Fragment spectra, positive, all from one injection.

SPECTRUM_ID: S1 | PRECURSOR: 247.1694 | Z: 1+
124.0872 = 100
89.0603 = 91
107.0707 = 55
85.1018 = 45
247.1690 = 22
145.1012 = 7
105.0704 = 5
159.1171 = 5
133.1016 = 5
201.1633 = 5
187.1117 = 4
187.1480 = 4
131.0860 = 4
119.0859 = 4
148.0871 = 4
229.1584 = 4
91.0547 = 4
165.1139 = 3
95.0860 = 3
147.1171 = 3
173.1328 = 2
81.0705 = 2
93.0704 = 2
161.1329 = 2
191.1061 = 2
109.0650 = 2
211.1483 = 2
Ion formula C16H23O2+; adduct and structure open. Eluted at 621 s.

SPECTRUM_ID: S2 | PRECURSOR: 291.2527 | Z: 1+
89.0603 = 100
151.0965 = 35 = C6H15O4+
273.1855 = 28
149.0961 = 25
133.0862 = 19
85.1019 = 18 = C6H13+
95.0861 = 15 = C7H11+
175.1118 = 12
233.1541 = 12
107.0859 = 11 = C8H11+
255.1750 = 10
189.1274 = 10
231.1742 = 10
207.1377 = 9
173.1323 = 9
171.1169 = 9
161.0962 = 8
119.0859 = 8 = C9H11+
157.1014 = 8
109.1015 = 8 = C8H13+
105.0703 = 8 = C8H9+
81.0705 = 7 = C6H9+
147.1168 = 7 = C11H15+
133.1010 = 7
159.1164 = 7
121.1018 = 7 = C9H13+
123.0807 = 7 = C8H11O+
107.0707 = 7 = C4H11O3+
[M+H]+ of C16H34O4; a weak lead is 2-[2-(2-decoxyethoxy)ethoxy]ethanol, CCCCCCCCCCOCCOCCOCCO or something close to it. Eluted at 622 s.
Chance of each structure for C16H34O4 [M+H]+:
- 2-[2-(2-decoxyethoxy)ethoxy]ethanol, CCCCCCCCCCOCCOCCOCCO 0.41
- not listed 0.59

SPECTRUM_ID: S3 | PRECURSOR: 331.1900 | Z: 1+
271.1693 = 100 = C18H23O2+
149.0598 = 38 = C9H9O2+
191.1067 = 14 = C12H15O2+
177.0911 = 8 = C11H13O2+
121.1015 = 5 = C9H13+
331.1899 = 5 = C20H27O4+ precursor
149.0960 = 4 = C10H13O+
229.1585 = 4
151.0754 = 3
173.0963 = 3
215.1067 = 3
213.1274 = 3
189.1276 = 3
109.0652 = 3
159.1169 = 2
187.1117 = 2
145.1013 = 2
107.0860 = 2
Ion C20H27O4+, likely [M+H]+ of C20H26O4; structure open. Eluted at 622 s.

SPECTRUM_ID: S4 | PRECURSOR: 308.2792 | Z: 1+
89.0603 = 100
151.0965 = 79 = C6H15O4+
133.0862 = 32
85.1018 = 24 = C6H13+
291.2533 = 21 = C16H35O4+
81.0705 = 6 = C6H9+
95.0861 = 6 = C7H11+
107.0711 = 5 = C4H11O3+
290.2189 = 4
291.1983 = 4
155.1072 = 4
272.1697 = 3
83.0861 = 3
157.1008 = 3
107.0864 = 3
113.0962 = 3
109.1017 = 3
160.8368 = 3
219.0788 = 3
153.0550 = 3
193.8850 = 3
115.0225 = 3
272.1308 = 3
149.0978 = 3
226.1676 = 2
145.1021 = 2
137.0958 = 2
[M+NH4]+ of C16H34O4; a weak lead is 2-[2-(2-decoxyethoxy)ethoxy]ethanol, CCCCCCCCCCOCCOCCOCCO or something close to it. Class: Organooxygen compounds. Eluted at 622 s.
Chance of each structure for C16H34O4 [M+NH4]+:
- 2-[2-(2-decoxyethoxy)ethoxy]ethanol, CCCCCCCCCCOCCOCCOCCO 0.55
- 2-[2-[2-(8-methylnonoxy)ethoxy]ethoxy]ethanol, CC(C)CCCCCCCOCCOCCOCCO 0.11
- not listed 0.34

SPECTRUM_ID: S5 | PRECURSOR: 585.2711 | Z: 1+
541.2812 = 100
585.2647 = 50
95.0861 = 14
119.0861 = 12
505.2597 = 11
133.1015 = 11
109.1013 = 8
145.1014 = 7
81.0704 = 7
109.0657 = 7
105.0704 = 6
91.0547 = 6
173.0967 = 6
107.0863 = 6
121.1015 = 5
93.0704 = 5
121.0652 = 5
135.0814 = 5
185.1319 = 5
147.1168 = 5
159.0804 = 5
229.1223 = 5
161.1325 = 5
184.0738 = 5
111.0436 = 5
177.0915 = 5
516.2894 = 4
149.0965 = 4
Small ions: 147.1168 C11H15+, 135.0814 C9H11O+, 121.1015 C9H13+, 121.0652 C8H9O+, 119.0861 C9H11+, 109.1013 C8H13+, 109.0657 C7H9O+, 107.0863 C8H11+, 105.0704 C8H9+, 95.0861 C7H11+, 93.0704 C7H9+, 91.0547 C7H7+, 81.0704 C6H9+. Candidate ion formulas, none certain: C32H41O10+ (score 0.24, explains 93%); C27H46NaO10S+ (score 0.12, explains 93%); C33H37N4O6+ (score 0.09, explains 93%). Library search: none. Eluted at 623 s.

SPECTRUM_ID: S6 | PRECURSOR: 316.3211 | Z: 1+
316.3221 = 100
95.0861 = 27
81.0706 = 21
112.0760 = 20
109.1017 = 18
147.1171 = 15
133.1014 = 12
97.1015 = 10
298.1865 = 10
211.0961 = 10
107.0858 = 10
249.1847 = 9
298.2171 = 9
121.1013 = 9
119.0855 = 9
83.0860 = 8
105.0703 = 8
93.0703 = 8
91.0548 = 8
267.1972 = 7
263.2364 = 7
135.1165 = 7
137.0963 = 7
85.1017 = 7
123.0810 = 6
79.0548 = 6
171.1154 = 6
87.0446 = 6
Ion formula probably C19H42NO2+. The call may need more than this one scan. Eluted at 624 s.

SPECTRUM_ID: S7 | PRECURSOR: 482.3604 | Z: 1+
104.1074 = 100 = C5H14NO+
482.3605 = 18 = C24H53NO6P+ precursor
184.0733 = 14 = C5H15NO4P+
86.0970 = 11 = C5H12N+
125.0000 = 6 = C2H6O4P+
Probably LPC O-16:0, C24H52NO6P, as [M+H]+. Eluted at 624 s.

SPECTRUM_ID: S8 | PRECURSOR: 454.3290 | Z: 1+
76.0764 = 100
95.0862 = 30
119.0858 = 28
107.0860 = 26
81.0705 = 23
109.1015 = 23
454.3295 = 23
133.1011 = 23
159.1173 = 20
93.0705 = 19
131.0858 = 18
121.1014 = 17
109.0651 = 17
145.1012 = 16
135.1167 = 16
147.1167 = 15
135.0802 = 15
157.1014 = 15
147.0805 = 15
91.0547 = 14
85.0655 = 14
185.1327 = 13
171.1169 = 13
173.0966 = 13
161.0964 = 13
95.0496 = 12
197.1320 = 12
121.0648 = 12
Small ions: 171.1169 C13H15+, 159.1173 C12H15+, 157.1014 C12H13+, 131.0858 C10H11+, 121.1014 C9H13+, 121.0648 C8H9O+, 119.0858 C9H11+, 109.1015 C8H13+, 109.0651 C7H9O+, 107.0860 C8H11+, 95.0862 C7H11+, 95.0496 C6H7O+, 93.0705 C7H9+, 91.0547 C7H7+, 85.0655 C5H9O+, 81.0705 C6H9+, 76.0764 C3H10NO+. No formula scored well. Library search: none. Eluted at 625 s.

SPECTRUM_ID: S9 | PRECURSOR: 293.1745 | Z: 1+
293.1749 = 100 = C17H25O4+ precursor
237.1121 = 60 = C13H17O4+
209.1172 = 18 = C12H17O3+
181.0495 = 15 = C9H9O4+
191.1067 = 10 = C12H15O2+
251.1271 = 7
219.1012 = 6
153.0546 = 5 = C8H9O3+
107.0859 = 5 = C8H11+
234.1936 = 4
111.0444 = 4 = C6H7O2+
149.0963 = 4 = C10H13O+
173.0961 = 3 = C12H13O+
159.0806 = 3 = C11H11O+
149.1328 = 3 = C11H17+
121.1016 = 3 = C9H13+
95.0860 = 3 = C7H11+
163.1119 = 3 = C11H15O+
93.0704 = 3 = C7H9+
145.1013 = 3
195.1015 = 3 = C11H15O3+
177.0913 = 3 = C11H13O2+
275.2007 = 2
81.0705 = 2
233.1541 = 2
137.0964 = 2
221.0803 = 2
133.1011 = 2
Ion C17H25O4+, likely [M+H]+ of C17H24O4; structure open. Eluted at 625 s.

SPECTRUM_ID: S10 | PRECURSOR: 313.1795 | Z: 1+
91.0548 = 100 = C7H7+
149.0235 = 40 = C8H5O3+
313.1801 = 30 = C20H25O3+ precursor
161.0962 = 10 = C11H13O+
95.0860 = 9 = C7H11+
133.1014 = 8
145.1014 = 7
121.1016 = 7 = C9H13+
217.1585 = 7 = C15H21O+
119.0857 = 7 = C9H11+
81.0706 = 7 = C6H9+
295.1707 = 7 = C20H23O2+
281.1293 = 7
107.0860 = 6 = C8H11+
185.1323 = 6 = C14H17+
253.1594 = 6 = C18H21O+
93.0705 = 6 = C7H9+
157.1010 = 6 = C12H13+
109.1016 = 6 = C8H13+
143.0856 = 5 = C11H11+
171.1165 = 5 = C13H15+
189.0906 = 5
147.1166 = 5 = C11H15+
105.0703 = 5 = C8H9+
239.1428 = 4
159.1171 = 4 = C12H15+
135.0809 = 4 = C9H11O+
109.0652 = 4
Ion formula C20H25O3+; adduct and structure open. This scan alone may not settle the call. Eluted at 628 s.

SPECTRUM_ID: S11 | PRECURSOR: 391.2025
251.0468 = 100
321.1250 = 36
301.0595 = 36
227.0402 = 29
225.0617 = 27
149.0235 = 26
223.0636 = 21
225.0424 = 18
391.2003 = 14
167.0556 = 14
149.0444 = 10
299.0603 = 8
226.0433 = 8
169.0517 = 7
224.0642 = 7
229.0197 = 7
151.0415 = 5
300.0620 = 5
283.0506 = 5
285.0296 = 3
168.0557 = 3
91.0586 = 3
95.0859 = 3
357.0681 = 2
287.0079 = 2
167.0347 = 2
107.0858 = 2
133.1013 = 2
Ion C22H32O4P+, likely [M+H]+ of C22H31O4P; structure open. Eluted at 629 s.

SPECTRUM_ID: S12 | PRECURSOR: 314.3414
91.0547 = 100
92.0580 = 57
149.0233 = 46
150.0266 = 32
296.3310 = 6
Ion formula probably C20H44NO+. This scan alone may not settle the call. Some main peaks are unassigned, so the spectrum may be mixed. Eluted at 629 s.

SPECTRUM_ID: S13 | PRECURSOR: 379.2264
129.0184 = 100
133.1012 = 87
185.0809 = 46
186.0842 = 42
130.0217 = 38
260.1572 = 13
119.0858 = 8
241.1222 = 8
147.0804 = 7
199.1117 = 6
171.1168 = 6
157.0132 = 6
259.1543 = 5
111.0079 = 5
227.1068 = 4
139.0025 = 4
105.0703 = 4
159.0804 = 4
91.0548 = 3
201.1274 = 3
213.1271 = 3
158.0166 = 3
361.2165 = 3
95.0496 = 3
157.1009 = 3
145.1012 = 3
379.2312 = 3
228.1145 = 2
Ion formula probably C25H31O3+. Some main peaks are unassigned, so the spectrum may be mixed. Eluted at 631 s.

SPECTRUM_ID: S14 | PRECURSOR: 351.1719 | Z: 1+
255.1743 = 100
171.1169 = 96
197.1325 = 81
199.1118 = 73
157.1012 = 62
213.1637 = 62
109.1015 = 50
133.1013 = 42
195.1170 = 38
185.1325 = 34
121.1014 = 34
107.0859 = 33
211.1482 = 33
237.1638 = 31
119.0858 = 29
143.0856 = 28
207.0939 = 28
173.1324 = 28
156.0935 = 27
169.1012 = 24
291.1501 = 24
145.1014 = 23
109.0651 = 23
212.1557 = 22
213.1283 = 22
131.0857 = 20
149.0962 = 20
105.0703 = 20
Small ions: 171.1169 C13H15+, 169.1012 C13H13+, 157.1012 C12H13+, 143.0856 C11H11+, 131.0857 C10H11+, 121.1014 C9H13+, 119.0858 C9H11+, 109.1015 C8H13+, 109.0651 C7H9O+, 107.0859 C8H11+, 105.0703 C8H9+. No formula scored well. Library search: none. Eluted at 634 s.

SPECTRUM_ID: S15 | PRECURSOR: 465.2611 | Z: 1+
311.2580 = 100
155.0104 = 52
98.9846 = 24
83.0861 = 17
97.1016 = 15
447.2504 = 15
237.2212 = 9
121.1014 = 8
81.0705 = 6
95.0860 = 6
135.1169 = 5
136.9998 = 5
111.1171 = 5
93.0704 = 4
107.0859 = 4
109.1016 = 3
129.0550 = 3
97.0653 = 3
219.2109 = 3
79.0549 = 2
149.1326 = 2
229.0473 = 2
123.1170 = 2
Ion formula probably C22H42O8P+. Eluted at 634 s.

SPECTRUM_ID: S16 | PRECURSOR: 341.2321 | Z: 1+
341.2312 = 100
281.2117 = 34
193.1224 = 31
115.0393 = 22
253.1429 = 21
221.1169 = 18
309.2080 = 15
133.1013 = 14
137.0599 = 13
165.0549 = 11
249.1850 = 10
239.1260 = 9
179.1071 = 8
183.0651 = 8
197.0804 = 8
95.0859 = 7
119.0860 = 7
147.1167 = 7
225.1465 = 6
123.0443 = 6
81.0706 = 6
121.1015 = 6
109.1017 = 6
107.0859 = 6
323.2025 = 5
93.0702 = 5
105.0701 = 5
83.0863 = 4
Precursor loses CH4O to 309.2080, C2H4O2 to 281.2117. Candidate ion formulas, none certain: C19H33O5+ (score 0.59, explains 68%). If C19H33O5+: main product ions: 309.2080 C18H29O4+, 281.2117 C17H29O3+, 249.1850 C16H25O2+, 193.1224 C12H17O2+, 183.0651 C9H11O4+, 179.1071 C11H15O2+, 165.0549 C9H9O3+, 147.1167 C11H15+, 137.0599 C8H9O2+, 123.0443 C7H7O2+, 121.1015 C9H13+, 119.0860 C9H11+, 115.0393 C5H7O3+, 109.1017 C8H13+, 107.0859 C8H11+, 105.0701 C8H9+, 95.0859 C7H11+, 93.0702 C7H9+, 83.0863 C6H11+, 81.0706 C6H9+. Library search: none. Eluted at 635 s.

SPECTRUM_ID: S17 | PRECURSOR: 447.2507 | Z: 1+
136.9999 = 100 = C3H6O4P+
155.0104 = 90 = C3H8O5P+
311.2581 = 87 = C19H35O3+
98.9847 = 55 = H4O4P+
83.0862 = 39 = C6H11+
121.1015 = 31 = C9H13+
95.0861 = 31 = C7H11+
81.0705 = 30 = C6H9+
411.2534 = 30
97.1018 = 29 = C7H13+
107.0860 = 27 = C8H11+
187.1487 = 24 = C14H19+
93.0704 = 23 = C7H9+
193.0264 = 20 = C6H10O5P+
133.1015 = 19
109.1017 = 18 = C8H13+
149.0234 = 18 = C8H5O3+
319.2051 = 17 = C16H32O4P+
203.1067 = 16 = C13H15O2+
135.1172 = 16 = C10H15+
429.2176 = 15
105.0702 = 14 = C8H9+
145.1012 = 14
227.1433 = 14 = C16H19O+
211.0363 = 13
235.1330 = 13 = C14H19O3+
131.0856 = 13 = C10H11+
355.1837 = 13
Ion formula probably C22H40O7P+. Class: Glycerophospholipids. Eluted at 635 s.

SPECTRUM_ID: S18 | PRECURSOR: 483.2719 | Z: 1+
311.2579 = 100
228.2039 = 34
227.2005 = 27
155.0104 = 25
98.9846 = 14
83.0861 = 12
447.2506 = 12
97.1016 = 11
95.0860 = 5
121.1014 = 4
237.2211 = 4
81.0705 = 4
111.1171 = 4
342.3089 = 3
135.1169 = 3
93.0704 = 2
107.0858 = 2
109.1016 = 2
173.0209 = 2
Ion formula C22H44O9P+; adduct and structure open. Eluted at 635 s.

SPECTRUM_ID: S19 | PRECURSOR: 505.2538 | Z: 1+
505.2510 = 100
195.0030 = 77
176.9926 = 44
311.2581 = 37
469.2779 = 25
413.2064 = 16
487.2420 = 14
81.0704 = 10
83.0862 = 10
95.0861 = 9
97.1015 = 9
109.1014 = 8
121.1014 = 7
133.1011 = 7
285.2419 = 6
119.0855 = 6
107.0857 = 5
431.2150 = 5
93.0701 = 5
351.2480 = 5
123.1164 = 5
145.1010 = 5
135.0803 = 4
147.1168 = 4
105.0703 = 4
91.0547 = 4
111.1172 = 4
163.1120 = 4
Precursor loses HCl to 469.2779. Small ions: 147.1168 C11H15+, 121.1014 C9H13+, 119.0855 C9H11+, 109.1014 C8H13+, 107.0857 C8H11+, 105.0703 C8H9+, 97.1015 C7H13+, 95.0861 C7H11+, 93.0701 C7H9+, 83.0862 C6H11+, 81.0704 C6H9+. No formula scored well. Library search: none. Eluted at 636 s.

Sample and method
Acquired on: Q Exactive
Study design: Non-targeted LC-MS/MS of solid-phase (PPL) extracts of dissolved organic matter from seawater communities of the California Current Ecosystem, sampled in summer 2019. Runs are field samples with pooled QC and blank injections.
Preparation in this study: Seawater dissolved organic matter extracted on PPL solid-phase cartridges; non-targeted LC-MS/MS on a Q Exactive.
This injection: run type: pooled QC
Title: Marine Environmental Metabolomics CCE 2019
